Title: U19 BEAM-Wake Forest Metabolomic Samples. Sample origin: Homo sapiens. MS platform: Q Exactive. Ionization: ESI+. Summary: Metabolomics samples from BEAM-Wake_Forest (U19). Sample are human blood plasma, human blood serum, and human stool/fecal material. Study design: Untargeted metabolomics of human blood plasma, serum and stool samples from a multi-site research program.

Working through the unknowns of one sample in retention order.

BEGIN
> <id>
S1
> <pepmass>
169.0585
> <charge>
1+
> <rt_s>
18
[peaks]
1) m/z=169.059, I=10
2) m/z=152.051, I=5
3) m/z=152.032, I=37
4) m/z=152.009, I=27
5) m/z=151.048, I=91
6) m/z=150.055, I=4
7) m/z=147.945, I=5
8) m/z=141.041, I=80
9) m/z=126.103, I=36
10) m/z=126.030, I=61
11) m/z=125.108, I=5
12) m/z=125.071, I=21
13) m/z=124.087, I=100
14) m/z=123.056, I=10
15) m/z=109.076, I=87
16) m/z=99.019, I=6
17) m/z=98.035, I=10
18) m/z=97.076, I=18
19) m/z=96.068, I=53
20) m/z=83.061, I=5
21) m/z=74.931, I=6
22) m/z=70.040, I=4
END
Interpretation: The ion is C5H10N2NaO3+.

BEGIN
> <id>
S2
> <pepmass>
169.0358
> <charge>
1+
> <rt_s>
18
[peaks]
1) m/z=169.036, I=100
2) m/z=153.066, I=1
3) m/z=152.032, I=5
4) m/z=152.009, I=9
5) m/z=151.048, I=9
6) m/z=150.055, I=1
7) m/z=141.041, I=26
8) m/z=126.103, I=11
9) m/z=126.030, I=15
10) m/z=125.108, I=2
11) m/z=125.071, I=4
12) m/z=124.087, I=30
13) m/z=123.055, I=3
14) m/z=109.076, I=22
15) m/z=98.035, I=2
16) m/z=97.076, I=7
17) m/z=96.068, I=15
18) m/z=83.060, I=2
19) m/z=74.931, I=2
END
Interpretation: The ion is C5H5N4O3+.

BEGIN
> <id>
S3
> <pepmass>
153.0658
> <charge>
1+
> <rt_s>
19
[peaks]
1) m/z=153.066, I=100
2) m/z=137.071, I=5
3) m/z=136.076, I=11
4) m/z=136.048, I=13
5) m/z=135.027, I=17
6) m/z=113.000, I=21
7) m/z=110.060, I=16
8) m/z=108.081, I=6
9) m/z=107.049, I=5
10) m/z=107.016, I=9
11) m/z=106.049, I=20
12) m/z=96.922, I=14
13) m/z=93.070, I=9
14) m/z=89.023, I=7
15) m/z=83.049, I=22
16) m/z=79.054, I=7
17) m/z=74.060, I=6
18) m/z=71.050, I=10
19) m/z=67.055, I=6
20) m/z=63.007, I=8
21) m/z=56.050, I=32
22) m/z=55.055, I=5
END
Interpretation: Likely formula C7H8N2O2 ([M+H]+, ion C7H9N2O2+).

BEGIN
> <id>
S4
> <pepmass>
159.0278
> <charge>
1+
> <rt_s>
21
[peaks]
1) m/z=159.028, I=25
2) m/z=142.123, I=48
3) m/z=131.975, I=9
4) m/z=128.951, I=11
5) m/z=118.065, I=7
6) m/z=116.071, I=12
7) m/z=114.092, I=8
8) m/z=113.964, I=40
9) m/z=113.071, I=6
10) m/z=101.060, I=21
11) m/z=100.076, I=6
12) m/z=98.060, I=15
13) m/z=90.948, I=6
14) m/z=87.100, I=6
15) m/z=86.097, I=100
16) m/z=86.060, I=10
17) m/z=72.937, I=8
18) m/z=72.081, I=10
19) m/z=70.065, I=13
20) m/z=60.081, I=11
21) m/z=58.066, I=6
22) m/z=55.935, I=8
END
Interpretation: Best ion formula, uncertain: C5H4N4NaO+. Another ion of the same compound would help confirm this. Some main peaks are unassigned, so the spectrum may be mixed.

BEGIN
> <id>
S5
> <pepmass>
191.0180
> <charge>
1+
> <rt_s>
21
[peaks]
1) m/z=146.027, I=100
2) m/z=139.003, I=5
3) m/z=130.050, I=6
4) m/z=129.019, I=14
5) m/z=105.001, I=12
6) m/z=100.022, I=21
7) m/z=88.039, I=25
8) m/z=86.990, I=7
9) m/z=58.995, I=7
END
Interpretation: Best ion formula, uncertain: C5H4N4NaO3+. Another ion of the same compound would help confirm this. Some main peaks are unassigned, so the spectrum may be mixed.

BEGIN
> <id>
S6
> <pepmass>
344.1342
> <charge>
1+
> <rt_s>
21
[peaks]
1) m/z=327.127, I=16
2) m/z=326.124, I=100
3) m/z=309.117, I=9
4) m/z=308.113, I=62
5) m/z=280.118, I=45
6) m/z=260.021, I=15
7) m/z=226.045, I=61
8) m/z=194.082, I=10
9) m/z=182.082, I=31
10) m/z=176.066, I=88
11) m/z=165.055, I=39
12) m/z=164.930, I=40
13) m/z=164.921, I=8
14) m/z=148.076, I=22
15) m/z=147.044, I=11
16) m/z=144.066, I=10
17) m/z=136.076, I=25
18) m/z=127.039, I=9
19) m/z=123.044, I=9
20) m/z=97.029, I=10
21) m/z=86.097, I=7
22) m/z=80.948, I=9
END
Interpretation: [M+H]+ of C15H21NO8; probably N-Fructosyl tyrosine, O=C(O)C(Cc1ccc(O)cc1)NCC1(O)OC(CO)C(O)C1O or a near isomer. Class: Carboxylic acids and derivatives. Confidence 0.83.
Possible structures for C15H21NO8 [M+H]+ (probability): N-Fructosyl tyrosine, O=C(O)C(Cc1ccc(O)cc1)NCC1(O)OC(CO)C(O)C1O (25%); N-(1-deoxy-fructopyranos-1-yl)-tyrosine betaine, O=C(O)C(Cc1ccc(O)cc1)NCC1(O)OCC(O)C(O)C1O (17%); O=C(O)C(Cc1ccc(O)cc1)NCC(=O)C(O)C(O)C(O)CO (3%); something else (55%)
Fragment ions: 326.124: C15H20NO7+ (loss of H2O); 308.113: C15H18NO6+ (loss of 2 H2O); 280.118: C14H18NO5+ (loss of CH2O2 + H2O); 194.082: C10H12NO3+; 182.082: C9H12NO3+; 165.055: C9H9O3+; 148.076: C9H10NO+; 147.044: C9H7O2+; 144.066: C6H10NO3+; 136.076: C8H10NO+; 127.039: C6H7O3+; 123.044: C7H7O2+; 97.029: C5H5O2+; 86.097: C5H12N+

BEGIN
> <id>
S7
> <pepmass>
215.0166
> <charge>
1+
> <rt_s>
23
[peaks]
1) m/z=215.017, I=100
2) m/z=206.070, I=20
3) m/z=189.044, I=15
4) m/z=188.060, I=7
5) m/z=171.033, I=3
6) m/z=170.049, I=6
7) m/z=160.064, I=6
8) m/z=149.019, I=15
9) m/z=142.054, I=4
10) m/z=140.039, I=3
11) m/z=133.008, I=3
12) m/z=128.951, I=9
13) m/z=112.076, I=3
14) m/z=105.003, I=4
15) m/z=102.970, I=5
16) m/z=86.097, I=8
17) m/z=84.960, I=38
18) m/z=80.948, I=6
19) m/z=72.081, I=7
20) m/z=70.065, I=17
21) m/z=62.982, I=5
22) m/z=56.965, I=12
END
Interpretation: No confident formula. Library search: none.

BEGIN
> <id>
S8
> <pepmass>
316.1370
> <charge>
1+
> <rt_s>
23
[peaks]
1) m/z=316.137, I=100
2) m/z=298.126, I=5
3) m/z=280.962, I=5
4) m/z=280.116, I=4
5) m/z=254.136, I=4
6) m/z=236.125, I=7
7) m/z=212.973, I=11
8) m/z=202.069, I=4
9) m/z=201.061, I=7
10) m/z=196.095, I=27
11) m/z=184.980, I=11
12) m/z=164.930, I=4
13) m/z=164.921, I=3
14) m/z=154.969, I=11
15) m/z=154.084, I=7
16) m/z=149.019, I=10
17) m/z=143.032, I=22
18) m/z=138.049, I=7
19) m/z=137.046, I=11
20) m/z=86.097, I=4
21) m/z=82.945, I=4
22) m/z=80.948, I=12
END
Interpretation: [M+Na]+ of C12H23NO7; probably CC(C)CC(NC(C=O)C(O)C(O)C(O)CO)C(=O)O or a near isomer.

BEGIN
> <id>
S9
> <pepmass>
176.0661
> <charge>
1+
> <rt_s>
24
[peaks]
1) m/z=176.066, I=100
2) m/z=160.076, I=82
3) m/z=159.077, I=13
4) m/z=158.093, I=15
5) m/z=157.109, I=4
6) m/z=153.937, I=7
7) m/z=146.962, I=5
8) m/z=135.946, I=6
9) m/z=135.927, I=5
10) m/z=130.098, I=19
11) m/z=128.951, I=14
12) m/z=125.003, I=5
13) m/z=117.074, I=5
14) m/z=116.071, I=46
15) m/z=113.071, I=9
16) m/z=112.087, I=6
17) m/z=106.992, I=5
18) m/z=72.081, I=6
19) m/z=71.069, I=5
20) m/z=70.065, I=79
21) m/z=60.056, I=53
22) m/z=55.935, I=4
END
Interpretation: Fragments with one fitting formula: 113.071 C5H9N2O+. No confident formula. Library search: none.

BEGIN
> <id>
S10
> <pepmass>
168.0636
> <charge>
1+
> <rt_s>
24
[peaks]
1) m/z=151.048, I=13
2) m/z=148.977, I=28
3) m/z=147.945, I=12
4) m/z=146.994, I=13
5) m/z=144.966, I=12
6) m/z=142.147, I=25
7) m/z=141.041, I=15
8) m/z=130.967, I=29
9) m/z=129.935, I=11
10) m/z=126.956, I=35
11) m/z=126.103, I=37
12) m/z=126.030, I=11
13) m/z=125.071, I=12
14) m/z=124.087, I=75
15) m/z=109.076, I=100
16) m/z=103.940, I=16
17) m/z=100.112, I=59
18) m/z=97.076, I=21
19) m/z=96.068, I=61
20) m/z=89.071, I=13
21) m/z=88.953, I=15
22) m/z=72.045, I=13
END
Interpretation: Best ion formula, uncertain: C6H11NNaO3+. Another ion of the same compound would help confirm this. Some main peaks are unassigned, so the spectrum may be mixed.

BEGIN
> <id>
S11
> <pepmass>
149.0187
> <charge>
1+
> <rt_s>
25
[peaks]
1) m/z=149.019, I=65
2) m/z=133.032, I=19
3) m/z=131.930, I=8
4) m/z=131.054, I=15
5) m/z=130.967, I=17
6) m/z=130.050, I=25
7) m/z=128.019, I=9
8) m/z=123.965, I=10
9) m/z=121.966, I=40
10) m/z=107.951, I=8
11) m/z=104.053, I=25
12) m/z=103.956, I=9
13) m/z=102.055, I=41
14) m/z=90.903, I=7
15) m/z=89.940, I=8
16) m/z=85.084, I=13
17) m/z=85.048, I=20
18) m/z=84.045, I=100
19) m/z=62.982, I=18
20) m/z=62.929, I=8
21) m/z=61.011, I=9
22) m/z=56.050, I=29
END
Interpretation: No confident formula. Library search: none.

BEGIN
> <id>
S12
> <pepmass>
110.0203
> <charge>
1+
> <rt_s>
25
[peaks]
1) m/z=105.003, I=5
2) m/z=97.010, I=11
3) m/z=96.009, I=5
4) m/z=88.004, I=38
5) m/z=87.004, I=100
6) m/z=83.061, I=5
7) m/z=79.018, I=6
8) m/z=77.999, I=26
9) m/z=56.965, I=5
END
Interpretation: Probably not a sample metabolite as such: magnesium adduct ion, MgC2H4N3O+. Confidence 0.91.

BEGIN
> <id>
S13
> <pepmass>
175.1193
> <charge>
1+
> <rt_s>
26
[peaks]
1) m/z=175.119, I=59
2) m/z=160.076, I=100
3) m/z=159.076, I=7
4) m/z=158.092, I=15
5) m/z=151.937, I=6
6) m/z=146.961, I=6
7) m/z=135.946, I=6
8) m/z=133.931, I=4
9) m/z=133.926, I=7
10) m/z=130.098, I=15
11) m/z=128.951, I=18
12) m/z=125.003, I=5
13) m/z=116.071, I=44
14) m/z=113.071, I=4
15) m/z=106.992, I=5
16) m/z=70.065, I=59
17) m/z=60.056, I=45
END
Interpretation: The ion is C6H15N4O2+. Class: Carboxylic acids and derivatives. Confidence 1.00.
Fragment ions: 175.119: C6H15N4O2+ (precursor); 158.092: C6H12N3O2+ (loss of NH3); 130.098: C5H12N3O+ (loss of CH3NO); 116.071: C5H10NO2+ (loss of CH5N3); 113.071: C5H9N2O+ (loss of CH6N2O); 70.065: C4H8N+

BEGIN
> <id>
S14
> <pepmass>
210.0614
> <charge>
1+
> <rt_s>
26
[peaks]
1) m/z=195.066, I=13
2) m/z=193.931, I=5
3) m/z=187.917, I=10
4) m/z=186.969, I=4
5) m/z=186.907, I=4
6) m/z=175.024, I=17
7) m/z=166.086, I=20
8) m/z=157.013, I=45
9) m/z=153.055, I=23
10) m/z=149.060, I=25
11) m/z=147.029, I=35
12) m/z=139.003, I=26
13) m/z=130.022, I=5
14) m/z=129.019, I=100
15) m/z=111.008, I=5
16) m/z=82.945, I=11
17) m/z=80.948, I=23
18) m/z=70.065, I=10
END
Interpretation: [M+NH4]+ of C6H8O7; best candidate, uncertain: Citric acid, O=C(O)CC(O)(CC(=O)O)C(=O)O. A better scan would help confirm this. Confidence 0.66.
Possible structures for C6H8O7 [M+NH4]+ (probability): Citric acid, O=C(O)CC(O)(CC(=O)O)C(=O)O (66%); 2-(dioxiran-3-ylmethyl)-2-hydroxybutanedioic acid, O=C(O)CC(O)(CC1OO1)C(=O)O (8%); something else (26%)
Fragment ions: 175.024: C6H7O6+ (loss of H2O + NH3); 157.013: C6H5O5+ (loss of 2 H2O + NH3); 147.029: C5H7O5+ (loss of CH5NO2); 129.019: C5H5O4+ (loss of CH7NO3); 111.008: C5H3O3+ (loss of CH9NO4)

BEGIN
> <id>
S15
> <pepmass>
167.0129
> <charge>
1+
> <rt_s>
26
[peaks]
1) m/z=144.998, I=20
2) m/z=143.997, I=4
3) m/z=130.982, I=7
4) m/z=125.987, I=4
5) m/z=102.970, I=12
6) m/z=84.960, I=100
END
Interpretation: Likely inorganic or metal-containing ion. Confidence 0.80.

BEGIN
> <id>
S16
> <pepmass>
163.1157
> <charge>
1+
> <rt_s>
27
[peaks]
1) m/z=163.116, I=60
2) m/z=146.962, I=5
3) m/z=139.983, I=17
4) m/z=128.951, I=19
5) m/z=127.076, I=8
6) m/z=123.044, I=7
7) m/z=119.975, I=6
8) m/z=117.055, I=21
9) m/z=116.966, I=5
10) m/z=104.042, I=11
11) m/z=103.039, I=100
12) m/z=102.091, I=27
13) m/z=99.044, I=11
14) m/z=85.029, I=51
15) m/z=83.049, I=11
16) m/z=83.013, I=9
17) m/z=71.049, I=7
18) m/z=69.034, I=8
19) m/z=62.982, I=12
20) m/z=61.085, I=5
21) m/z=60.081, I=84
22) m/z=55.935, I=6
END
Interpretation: The ion is C7H16NO3+. The selected precursor is its M+1 isotope peak. Confidence 0.91.

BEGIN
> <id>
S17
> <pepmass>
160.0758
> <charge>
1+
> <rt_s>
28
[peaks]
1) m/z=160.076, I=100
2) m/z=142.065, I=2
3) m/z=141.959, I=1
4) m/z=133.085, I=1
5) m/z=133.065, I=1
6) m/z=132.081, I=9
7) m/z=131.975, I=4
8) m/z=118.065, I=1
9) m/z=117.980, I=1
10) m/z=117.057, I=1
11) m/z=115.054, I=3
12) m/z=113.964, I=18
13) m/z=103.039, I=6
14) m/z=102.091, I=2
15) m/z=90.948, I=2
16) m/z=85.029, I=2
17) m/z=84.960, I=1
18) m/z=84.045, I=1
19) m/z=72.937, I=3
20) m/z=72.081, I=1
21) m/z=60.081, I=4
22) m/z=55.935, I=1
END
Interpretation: Likely formula C10H9NO ([M+H]+, ion C10H10NO+).

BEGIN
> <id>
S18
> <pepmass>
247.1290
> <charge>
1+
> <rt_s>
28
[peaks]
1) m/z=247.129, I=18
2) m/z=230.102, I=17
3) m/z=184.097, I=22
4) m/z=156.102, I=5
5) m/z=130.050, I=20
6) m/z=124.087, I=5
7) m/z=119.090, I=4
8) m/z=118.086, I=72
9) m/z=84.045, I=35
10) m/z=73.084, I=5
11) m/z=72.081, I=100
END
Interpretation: Likely gamma-glutamylvaline, CC(C)C(NC(=O)CCC(N)C(=O)O)C(=O)O (C10H18N2O5, [M+H]+). Class: Carboxylic acids and derivatives. Confidence 0.71.
Possible structures for C10H18N2O5 [M+H]+ (probability): gamma-glutamylvaline, CC(C)C(NC(=O)CCC(N)C(=O)O)C(=O)O (71%); 2-amino-5-[[(1S)-1-carboxybutyl]amino]-5-oxopentanoic acid, CCCC(NC(=O)CCC(N)C(=O)O)C(=O)O (4%); something else (25%)
Fragment ions: 247.129: C10H19N2O5+ (precursor); 230.102: C10H16NO5+ (loss of NH3); 184.097: C9H14NO3+ (loss of CH5NO2); 156.102: C8H14NO2+ (loss of C2H5NO3); 130.050: C5H8NO3+ (*C(=O)CCC(N)C(=O)O); 118.086: C5H12NO2+ (*NC(C(=O)O)C(C)C); 84.045: C4H6NO+; 72.081: C4H10N+ valine immonium

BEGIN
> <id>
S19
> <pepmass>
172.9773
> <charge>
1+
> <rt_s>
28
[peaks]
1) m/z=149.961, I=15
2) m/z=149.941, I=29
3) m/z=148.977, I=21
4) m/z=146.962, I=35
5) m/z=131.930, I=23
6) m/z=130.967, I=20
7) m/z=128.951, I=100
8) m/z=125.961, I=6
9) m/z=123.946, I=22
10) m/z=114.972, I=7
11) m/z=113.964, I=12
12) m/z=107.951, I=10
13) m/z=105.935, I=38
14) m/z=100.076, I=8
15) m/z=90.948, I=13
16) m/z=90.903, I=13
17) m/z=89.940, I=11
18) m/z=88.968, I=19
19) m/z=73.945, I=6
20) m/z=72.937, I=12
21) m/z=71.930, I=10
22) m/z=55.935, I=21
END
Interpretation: Likely inorganic or metal-containing ion. Confidence 0.80.

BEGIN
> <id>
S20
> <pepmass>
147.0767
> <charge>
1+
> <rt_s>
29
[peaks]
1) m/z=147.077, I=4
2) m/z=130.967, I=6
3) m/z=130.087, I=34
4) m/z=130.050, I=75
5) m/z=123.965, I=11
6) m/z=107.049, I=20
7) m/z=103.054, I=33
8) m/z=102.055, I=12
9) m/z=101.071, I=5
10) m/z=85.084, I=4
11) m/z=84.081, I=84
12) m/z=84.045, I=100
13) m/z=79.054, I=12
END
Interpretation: Best ion formula, uncertain: C5H11N2O3+. A better scan would help confirm this.

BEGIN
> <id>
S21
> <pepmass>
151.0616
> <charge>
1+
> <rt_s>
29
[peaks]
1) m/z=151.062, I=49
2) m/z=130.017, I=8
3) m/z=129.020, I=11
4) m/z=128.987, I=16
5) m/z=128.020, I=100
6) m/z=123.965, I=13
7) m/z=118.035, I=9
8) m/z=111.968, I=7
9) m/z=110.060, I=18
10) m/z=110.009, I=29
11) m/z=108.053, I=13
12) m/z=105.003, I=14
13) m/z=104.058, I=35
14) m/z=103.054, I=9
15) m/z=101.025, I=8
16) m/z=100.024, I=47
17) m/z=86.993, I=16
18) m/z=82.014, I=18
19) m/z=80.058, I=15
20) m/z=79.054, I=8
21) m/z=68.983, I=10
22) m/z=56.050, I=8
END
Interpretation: Best ion formula, uncertain: C5H12NO2S+. The selected precursor is its M+1 isotope peak.

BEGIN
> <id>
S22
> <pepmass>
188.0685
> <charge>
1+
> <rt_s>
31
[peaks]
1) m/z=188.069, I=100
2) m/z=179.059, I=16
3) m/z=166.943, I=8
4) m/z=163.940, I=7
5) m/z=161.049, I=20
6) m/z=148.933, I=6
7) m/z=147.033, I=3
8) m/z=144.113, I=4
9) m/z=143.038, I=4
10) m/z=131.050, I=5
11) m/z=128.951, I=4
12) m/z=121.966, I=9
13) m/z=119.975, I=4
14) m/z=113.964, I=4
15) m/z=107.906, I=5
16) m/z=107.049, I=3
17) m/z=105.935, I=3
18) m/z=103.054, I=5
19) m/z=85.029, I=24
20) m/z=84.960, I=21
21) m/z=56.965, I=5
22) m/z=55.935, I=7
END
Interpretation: The ion is C9H11NNaO2+. Another ion of the same compound would help confirm this.
